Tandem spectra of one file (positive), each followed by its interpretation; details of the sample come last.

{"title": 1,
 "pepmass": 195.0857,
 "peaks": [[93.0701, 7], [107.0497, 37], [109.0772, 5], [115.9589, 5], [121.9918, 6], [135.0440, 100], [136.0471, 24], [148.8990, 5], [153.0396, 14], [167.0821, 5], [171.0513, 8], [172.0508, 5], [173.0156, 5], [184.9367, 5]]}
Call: Mass differences fit C3H6 to 153.0396. By mass alone: 107.0497 C7H7O+, 93.0701 C7H9+. No confident formula. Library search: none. Retention 3.6 min.

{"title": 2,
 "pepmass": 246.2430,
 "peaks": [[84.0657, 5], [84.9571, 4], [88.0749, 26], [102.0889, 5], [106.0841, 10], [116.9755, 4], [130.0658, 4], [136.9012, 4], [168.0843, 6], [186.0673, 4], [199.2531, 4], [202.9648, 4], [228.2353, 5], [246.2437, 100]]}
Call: The ion is C14H32NO2+. Retention 3.6 min.

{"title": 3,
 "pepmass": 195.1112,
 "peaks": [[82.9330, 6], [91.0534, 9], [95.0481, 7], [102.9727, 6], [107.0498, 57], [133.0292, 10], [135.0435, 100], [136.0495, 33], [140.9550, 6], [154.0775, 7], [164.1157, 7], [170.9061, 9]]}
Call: By mass alone: 91.0534 C7H7+. No confident formula. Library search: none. Retention 3.7 min.

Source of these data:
MS platform: maXis
Study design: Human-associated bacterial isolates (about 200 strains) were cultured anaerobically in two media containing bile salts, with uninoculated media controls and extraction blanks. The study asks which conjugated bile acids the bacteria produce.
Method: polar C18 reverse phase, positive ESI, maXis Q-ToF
Run type: blank
Study: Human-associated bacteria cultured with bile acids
